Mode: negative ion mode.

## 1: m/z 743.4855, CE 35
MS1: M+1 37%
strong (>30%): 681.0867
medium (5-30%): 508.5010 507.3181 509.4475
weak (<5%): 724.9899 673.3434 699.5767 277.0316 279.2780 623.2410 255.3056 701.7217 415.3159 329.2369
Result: Best ion formula, uncertain: C40H72O10P-. Much of the strong signal is not assigned to this ion. Eluted at 77.0 min.

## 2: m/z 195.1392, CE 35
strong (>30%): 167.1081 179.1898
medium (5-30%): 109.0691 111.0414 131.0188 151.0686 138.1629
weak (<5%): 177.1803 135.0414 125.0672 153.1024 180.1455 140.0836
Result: Best ion formula, uncertain: C12H19O2-. Much of the strong signal is not assigned to this ion. Eluted at 78.4 min.

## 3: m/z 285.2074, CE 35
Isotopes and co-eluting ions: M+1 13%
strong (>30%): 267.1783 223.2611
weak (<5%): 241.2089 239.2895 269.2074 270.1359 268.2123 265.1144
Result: Best ion formula, uncertain: C16H29O4-. Much of the strong signal is not assigned to this ion. Eluted at 78.5 min.

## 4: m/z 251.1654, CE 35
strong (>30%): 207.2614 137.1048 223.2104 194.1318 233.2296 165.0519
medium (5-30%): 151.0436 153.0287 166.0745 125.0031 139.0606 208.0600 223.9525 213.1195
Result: Best ion formula, uncertain: C15H23O3-. Much of the strong signal is not assigned to this ion. The spectrum may be mixed. Eluted at 79.1 min.

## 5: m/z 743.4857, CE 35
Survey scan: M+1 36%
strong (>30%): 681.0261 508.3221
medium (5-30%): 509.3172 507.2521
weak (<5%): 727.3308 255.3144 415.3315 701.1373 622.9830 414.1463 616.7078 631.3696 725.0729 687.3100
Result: Best ion formula, uncertain: C40H72O10P-. This scan alone may not settle the call. Much of the strong signal is not assigned to this ion. Eluted at 85.5 min.

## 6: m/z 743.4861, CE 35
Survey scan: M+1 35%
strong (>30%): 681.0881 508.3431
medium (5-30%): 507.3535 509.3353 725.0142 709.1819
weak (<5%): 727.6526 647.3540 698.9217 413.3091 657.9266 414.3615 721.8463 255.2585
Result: Best ion formula, uncertain: C40H72O10P-. Much of the strong signal is not assigned to this ion. Eluted at 86.0 min.

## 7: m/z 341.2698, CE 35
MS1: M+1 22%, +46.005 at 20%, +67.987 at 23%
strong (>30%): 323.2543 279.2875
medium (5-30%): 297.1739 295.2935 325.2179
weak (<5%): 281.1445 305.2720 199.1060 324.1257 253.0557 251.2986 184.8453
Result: Best ion formula, uncertain: C20H37O4-. Eluted at 91.4 min.

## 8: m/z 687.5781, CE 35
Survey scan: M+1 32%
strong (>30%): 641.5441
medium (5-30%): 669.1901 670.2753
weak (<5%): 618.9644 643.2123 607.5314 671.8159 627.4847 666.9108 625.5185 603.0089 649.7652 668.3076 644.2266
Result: Best ion formula, uncertain: C40H79O8-. Much of the strong signal is not assigned to this ion. Eluted at 92.8 min.

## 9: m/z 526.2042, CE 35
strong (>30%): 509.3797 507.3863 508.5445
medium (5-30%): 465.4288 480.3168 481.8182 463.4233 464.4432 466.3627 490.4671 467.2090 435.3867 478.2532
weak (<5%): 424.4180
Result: Best ion formula, uncertain: C23H32N3O11-. Much of the strong signal is not assigned to this ion. Eluted at 95.2 min.

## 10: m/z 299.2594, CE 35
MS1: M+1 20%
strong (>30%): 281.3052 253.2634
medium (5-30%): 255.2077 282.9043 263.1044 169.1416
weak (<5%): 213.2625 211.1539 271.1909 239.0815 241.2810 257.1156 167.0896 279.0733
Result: Best ion formula, uncertain: C18H35O3-. Much of the strong signal is not assigned to this ion. Eluted at 95.6 min.

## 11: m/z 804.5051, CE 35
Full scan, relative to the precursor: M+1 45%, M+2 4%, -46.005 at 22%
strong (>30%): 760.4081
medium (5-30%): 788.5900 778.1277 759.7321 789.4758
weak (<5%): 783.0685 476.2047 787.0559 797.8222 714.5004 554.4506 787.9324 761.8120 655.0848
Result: Best ion formula, uncertain: C41H75NO12P-. Another ion of the same compound would help confirm this. Much of the strong signal is not assigned to this ion. Eluted at 95.8 min.

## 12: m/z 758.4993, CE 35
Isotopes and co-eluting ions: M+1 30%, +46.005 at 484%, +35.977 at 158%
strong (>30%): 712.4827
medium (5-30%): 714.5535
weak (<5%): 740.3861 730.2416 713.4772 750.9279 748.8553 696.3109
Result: Best ion formula, uncertain: C40H73NO10P-. Eluted at 95.8 min.

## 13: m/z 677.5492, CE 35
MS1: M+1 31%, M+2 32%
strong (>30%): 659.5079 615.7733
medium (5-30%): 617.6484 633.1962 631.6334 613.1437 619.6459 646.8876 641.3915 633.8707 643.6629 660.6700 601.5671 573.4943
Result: Reads as inorganic or metal-containing ion. (p = 0.65). Eluted at 97.1 min.

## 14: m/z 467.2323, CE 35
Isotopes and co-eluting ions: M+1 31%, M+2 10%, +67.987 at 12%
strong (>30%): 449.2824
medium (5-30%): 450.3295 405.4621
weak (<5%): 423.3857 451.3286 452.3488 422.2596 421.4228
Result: Best ion formula, uncertain: C21H39O9S-. Much of the strong signal is not assigned to this ion. Eluted at 99.0 min.

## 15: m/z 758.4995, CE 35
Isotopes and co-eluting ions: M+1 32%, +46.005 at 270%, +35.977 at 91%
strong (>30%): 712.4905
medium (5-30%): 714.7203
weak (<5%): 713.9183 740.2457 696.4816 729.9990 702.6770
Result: A weak lead: PE 34:3, C39H72NO8P, [M+HCOO]-. (p = 0.55). Eluted at 99.9 min.
Annotated peaks: 712.4905: C39H71NO8P- (loss of CH2O2)

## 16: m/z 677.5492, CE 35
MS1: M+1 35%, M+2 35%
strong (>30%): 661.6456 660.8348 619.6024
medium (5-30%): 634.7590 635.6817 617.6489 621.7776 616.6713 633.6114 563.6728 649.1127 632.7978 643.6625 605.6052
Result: Reads as inorganic or metal-containing ion. (p = 0.65). Eluted at 100.2 min.

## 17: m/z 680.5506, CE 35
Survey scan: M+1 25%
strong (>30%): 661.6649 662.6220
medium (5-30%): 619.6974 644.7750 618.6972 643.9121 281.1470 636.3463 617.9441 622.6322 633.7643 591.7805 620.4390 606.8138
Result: Reads as inorganic or metal-containing ion. (p = 0.65). Eluted at 102.4 min.

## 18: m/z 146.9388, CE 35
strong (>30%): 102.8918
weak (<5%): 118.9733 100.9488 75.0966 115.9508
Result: Reads as inorganic or metal-containing ion. (p = 0.65) The spectrum may be mixed. Eluted at 105.4 min.

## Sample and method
Instrument: LTQ-FT (Thermo Fisher Scientific)
Run details: blank injection
Project: LC-MS analysis of parsley
